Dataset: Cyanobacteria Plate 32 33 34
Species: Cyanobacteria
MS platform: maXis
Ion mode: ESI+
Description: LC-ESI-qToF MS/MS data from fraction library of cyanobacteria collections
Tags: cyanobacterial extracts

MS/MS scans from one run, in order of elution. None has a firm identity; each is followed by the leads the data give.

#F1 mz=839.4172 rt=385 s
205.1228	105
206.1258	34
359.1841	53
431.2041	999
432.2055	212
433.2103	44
Tentative composition C44H64NaO14+.
Assigned peaks: m/z 205.1228 C13H17O2+

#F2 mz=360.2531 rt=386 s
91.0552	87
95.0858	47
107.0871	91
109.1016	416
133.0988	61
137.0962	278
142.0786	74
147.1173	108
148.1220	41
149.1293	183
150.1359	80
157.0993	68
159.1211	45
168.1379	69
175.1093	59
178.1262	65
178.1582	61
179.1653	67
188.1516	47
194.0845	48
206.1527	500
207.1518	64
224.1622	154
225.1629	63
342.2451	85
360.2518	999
Ion C22H34NO3+, likely [M+H]+ of C22H33NO3; structure open.
Assigned peaks: m/z 91.0552 C7H7+ | m/z 95.0858 C7H11+ | m/z 109.1016 C8H13+ | m/z 137.0962 C9H13O+ | m/z 142.0786 C11H10+• | m/z 147.1173 C11H15+ | m/z 168.1379 C10H18NO+ | m/z 178.1582 C12H20N+ | m/z 206.1527 C13H20NO+ | m/z 360.2518 precursor

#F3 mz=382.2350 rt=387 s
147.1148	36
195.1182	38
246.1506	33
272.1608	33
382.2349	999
Tentative composition C22H33NNaO3+. Another ion of the same compound would help confirm this.

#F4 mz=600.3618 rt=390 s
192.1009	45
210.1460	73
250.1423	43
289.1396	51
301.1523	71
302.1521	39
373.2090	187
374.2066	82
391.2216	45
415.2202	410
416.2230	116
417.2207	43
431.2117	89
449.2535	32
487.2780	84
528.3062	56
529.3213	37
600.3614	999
Tentative composition C31H51N3NaO7+. Another ion of the same compound would help confirm this.
Assigned peaks: m/z 192.1009 C11H14NO2+ | m/z 301.1523 C15H22N2NaO3+ | m/z 373.2090 C19H30N2NaO4+ | m/z 417.2207 C20H32N3NaO5+• | m/z 529.3213 C28H46N2NaO6+ (loss of C3H5NO) | m/z 600.3614 precursor

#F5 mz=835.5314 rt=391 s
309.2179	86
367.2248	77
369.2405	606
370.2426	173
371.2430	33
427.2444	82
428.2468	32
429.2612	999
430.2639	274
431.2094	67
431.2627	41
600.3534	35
Tentative composition C48H76NaO10+.
Assigned peaks: m/z 309.2179 C20H30NaO+

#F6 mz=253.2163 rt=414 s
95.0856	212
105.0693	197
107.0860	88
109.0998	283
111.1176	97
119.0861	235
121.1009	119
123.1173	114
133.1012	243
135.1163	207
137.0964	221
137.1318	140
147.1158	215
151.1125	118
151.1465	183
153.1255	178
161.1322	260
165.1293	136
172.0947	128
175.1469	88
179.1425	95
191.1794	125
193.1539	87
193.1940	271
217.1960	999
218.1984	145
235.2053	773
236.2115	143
Ion C16H29O2+, likely [M+H]+ of C16H28O2; structure open.
Assigned peaks: m/z 95.0856 C7H11+ | m/z 105.0693 C8H9+ | m/z 107.0860 C8H11+ | m/z 111.1176 C8H15+ | m/z 119.0861 C9H11+ | m/z 121.1009 C9H13+ | m/z 123.1173 C9H15+ | m/z 133.1012 C10H13+ | m/z 135.1163 C10H15+ | m/z 137.0964 C9H13O+ | m/z 137.1318 C10H17+ | m/z 151.1125 C10H15O+ | m/z 175.1469 C13H19+ (loss of C3H10O2) | m/z 179.1425 C12H19O+ (loss of C4H10O) | m/z 191.1794 C14H23+ (loss of C2H6O2) | m/z 193.1940 C14H25+ (loss of C2H4O2) | m/z 217.1960 C16H25+ (loss of 2 H2O) | m/z 235.2053 C16H27O+ (loss of H2O)
Candidates for C16H28O2 [M+H]+, with the chance of each: 5-[(Z)-dodec-5-enyl]oxolan-2-one, CCCCCCC=CCCCCC1CCC(=O)O1: 0.27 | 6-[(Z)-undec-4-enyl]oxan-2-one, CCCCCCC=CCCCC1CCCC(=O)O1: 0.04 | something else: 0.69

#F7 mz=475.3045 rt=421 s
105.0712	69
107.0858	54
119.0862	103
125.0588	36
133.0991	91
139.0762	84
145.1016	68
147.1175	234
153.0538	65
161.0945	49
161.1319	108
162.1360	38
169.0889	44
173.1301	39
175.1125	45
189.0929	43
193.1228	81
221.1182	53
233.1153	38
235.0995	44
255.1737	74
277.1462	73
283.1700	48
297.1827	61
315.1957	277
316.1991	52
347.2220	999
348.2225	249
Small ions: 161.1319 C12H17+, 147.1175 C11H15+, 145.1016 C11H13+, 139.0762 C8H11O2+, 119.0862 C9H11+, 107.0858 C8H11+.

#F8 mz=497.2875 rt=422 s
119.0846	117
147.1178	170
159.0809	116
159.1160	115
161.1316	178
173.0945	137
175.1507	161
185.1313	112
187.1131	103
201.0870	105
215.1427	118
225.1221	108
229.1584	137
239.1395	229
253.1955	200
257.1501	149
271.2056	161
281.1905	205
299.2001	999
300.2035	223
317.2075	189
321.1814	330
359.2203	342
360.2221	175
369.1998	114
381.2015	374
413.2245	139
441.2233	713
Neutral losses: C4H8 to 441.2233. Small ions: 159.1160 C12H15+, 147.1178 C11H15+.

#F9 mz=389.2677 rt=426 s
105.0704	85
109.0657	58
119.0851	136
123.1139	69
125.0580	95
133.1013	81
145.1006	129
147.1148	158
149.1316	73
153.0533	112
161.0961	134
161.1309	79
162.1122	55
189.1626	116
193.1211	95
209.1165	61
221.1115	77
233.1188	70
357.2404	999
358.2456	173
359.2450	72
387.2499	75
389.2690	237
Ion C24H37O4+, likely [M+H]+ of C24H36O4; structure open.
Assigned peaks: m/z 105.0704 C8H9+ | m/z 109.0657 C7H9O+ | m/z 119.0851 C9H11+ | m/z 133.1013 C10H13+ | m/z 145.1006 C11H13+ | m/z 149.1316 C11H17+ | m/z 161.0961 C11H13O+ | m/z 189.1626 C14H21+ | m/z 193.1211 C12H17O2+ | m/z 209.1165 C12H17O3+ | m/z 357.2404 C23H33O3+ (loss of CH4O) | m/z 389.2690 precursor

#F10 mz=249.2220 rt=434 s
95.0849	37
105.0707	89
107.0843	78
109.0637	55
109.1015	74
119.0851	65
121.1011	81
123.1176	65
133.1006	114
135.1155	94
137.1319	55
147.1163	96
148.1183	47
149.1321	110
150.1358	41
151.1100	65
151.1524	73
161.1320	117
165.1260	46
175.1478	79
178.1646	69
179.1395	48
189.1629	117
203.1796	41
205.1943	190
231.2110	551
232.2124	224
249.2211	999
The ion is C17H29O+.
Assigned peaks: m/z 95.0849 C7H11+ | m/z 105.0707 C8H9+ | m/z 109.0637 C7H9O+ | m/z 109.1015 C8H13+ | m/z 119.0851 C9H11+ | m/z 121.1011 C9H13+ | m/z 123.1176 C9H15+ | m/z 133.1006 C10H13+ | m/z 137.1319 C10H17+ | m/z 147.1163 C11H15+ | m/z 149.1321 C11H17+ | m/z 161.1320 C12H17+ (loss of C5H12O) | m/z 175.1478 C13H19+ (loss of C4H10O) | m/z 189.1629 C14H21+ (loss of C3H8O) | m/z 203.1796 C15H23+ (loss of C2H6O) | m/z 205.1943 C15H25+ (loss of C2H4O) | m/z 231.2110 C17H27+ (loss of H2O) | m/z 249.2211 precursor

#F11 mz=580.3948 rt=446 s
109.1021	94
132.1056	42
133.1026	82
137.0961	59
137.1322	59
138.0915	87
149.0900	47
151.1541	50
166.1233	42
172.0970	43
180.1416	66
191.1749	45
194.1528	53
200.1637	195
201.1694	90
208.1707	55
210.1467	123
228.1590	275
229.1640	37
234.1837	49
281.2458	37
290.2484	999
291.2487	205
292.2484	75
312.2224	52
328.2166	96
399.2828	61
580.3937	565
Small ions: 137.1322 C10H17+, 109.1021 C8H13+.

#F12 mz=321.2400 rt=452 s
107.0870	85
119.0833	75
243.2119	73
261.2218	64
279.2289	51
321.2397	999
Tentative composition C18H34NaO3+.
Assigned peaks: m/z 243.2119 C18H27+ (loss of H7NaO3) | m/z 261.2218 C18H29O+ (loss of H5NaO2) | m/z 279.2289 C16H32NaO2+ (loss of C2H2O) | m/z 321.2397 precursor

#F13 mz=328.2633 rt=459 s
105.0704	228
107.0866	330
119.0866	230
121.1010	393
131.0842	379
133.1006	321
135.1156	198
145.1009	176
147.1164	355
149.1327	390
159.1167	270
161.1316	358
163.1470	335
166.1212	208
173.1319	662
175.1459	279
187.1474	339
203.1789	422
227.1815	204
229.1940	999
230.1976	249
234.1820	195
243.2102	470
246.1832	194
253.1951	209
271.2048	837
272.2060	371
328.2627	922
Ranked ion formulas (unconfirmed): C22H34NO+ (74% of fragment height). Assuming C22H34NO+: fragments: 271.2048 C19H27O+, 253.1951 C19H25+, 243.2102 C18H27+, 229.1940 C17H25+, 203.1789 C15H23+, 187.1474 C14H19+, 173.1319 C13H17+, 163.1470 C12H19+, 161.1316 C12H17+, 159.1167 C12H15+, 149.1327 C11H17+, 147.1164 C11H15+, 145.1009 C11H13+, 135.1156 C10H15+, 133.1006 C10H13+, 121.1010 C9H13+, 105.0704 C8H9+.

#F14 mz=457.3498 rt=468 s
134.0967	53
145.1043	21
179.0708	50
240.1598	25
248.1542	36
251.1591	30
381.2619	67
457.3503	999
The ion is C24H50NaO6+. Another ion of the same compound would help confirm this.

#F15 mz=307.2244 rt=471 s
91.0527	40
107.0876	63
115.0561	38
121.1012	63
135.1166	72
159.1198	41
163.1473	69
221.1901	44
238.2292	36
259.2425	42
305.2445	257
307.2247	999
No confident match or formula.

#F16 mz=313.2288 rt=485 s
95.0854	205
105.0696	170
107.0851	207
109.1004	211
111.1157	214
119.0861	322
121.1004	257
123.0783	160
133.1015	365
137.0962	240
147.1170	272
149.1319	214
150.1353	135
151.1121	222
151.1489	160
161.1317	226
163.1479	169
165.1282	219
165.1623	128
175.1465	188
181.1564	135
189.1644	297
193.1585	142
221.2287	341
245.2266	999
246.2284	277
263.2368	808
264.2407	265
Small ions: 165.1282 C11H17O+, 163.1479 C12H19+, 161.1317 C12H17+, 151.1489 C11H19+, 151.1121 C10H15O+, 149.1319 C11H17+, 147.1170 C11H15+, 133.1015 C10H13+, 121.1004 C9H13+, 119.0861 C9H11+, 111.1157 C8H15+, 107.0851 C8H11+, 105.0696 C8H9+, 95.0854 C7H11+.

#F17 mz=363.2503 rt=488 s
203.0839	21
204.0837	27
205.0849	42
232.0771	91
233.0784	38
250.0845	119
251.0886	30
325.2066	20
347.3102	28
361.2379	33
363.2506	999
Tentative composition C20H36NaO4+. This scan alone may not settle the call.

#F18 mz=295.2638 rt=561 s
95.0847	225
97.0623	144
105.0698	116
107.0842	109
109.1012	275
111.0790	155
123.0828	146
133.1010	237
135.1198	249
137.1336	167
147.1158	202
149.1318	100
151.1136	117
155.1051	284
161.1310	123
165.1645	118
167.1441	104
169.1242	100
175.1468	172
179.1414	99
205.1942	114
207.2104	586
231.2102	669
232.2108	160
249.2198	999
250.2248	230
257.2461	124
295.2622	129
Tentatively the lipid FA 17:2 ethyl ester (C19H34O2, [M+H]+).
Assigned peaks: m/z 95.0847 C7H11+ | m/z 105.0698 C8H9+ | m/z 109.1012 C8H13+ | m/z 133.1010 C10H13+ | m/z 147.1158 C11H15+ | m/z 149.1318 C11H17+ | m/z 165.1645 C12H21+ | m/z 205.1942 C15H25+ (loss of C4H10O2) | m/z 207.2104 C15H27+ (loss of C4H8O2) | m/z 231.2102 C17H27+ (loss of C2H8O2) | m/z 249.2198 C17H29O+ (loss of C2H6O) | m/z 257.2461 C16H33O2+ (loss of C3H2) | m/z 295.2622 precursor

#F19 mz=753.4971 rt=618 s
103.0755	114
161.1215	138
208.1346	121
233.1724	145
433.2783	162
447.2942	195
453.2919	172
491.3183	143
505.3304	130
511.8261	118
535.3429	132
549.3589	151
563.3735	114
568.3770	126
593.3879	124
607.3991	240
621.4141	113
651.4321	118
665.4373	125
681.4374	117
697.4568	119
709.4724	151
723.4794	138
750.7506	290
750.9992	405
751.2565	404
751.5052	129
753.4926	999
Tentative composition C38H74O12P+. This scan alone may not settle the call.
